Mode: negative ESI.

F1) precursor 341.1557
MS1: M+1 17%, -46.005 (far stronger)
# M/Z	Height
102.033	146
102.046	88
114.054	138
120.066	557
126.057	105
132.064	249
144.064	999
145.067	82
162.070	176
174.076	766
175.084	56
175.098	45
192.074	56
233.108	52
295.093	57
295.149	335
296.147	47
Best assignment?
Unassigned. RT = 49 s CE 25.

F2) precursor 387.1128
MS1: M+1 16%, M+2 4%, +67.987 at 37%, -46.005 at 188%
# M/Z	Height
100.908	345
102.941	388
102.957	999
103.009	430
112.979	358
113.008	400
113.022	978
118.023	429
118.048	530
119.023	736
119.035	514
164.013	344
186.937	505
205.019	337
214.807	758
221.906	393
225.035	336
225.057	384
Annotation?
No confident match or formula. RT = 77 s CE 28.5.

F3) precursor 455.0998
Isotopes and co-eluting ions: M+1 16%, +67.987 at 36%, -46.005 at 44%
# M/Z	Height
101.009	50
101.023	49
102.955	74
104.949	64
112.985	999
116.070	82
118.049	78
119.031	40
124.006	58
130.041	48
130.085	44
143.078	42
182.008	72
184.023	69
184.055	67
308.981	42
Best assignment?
Unknown. RT = 70 s CE 34.

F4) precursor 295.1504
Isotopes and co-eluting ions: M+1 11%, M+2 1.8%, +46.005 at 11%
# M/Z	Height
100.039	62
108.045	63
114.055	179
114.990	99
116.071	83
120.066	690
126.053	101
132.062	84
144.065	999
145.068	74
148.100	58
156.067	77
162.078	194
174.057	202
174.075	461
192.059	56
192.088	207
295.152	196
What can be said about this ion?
No annotation. RT = 45 s CE 21.

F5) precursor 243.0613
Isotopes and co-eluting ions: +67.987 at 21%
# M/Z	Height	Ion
102.960	130
108.045	145	C6H6NO-
110.022	354
111.014	156
116.037	102	C7H4N2-•
116.049	210
120.946	97
140.035	159
142.094	104
153.028	999	C6H5N2O3-
154.025	116	C7H6O4-•
154.035	103
183.033	98
185.909	113
200.055	178	C8H10NO5-
202.118	106
203.080	218
224.992	110
What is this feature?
[M-H]- of C9H12N2O6; best candidate, uncertain: Pseudouridine, O=c1[nH]cc(C2OC(CO)C(O)C2O)c(=O)[nH]1. RT = 71 s CE 17.
Possible structures for C9H12N2O6 [M-H]- (probability): 56% Pseudouridine, O=c1[nH]cc(C2OC(CO)C(O)C2O)c(=O)[nH]1 | 6% 5-(3,4,5-trihydroxyoxan-2-yl)-1H-pyrimidine-2,4-dione, O=c1[nH]cc(C2OCC(O)C(O)C2O)c(=O)[nH]1 | 38% something else

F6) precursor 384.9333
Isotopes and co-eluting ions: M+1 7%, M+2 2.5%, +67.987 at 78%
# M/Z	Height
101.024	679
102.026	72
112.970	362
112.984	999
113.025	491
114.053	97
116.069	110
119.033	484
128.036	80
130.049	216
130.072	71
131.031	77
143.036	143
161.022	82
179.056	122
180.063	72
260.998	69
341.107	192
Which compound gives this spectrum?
Likely salt cluster ion: C6O6F9Na2-. This scan alone may not settle the call. RT = 66 s CE 28.

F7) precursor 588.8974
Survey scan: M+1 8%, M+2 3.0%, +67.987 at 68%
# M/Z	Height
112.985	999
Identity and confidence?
Likely inorganic or metal-containing ion. RT = 45 s CE 45.

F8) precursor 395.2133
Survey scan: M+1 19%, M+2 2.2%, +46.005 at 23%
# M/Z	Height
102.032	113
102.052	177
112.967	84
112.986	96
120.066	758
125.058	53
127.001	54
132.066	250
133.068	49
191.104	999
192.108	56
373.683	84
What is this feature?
Not annotated. RT = 50 s CE 29.

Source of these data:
Species: Homo sapiens
Mass spectrometer: Agilent 6550 QTOF
This injection: method: HILIC negative mode; material: follicular fluid; fertility status: Control; sample source: Follicular fluid
Project: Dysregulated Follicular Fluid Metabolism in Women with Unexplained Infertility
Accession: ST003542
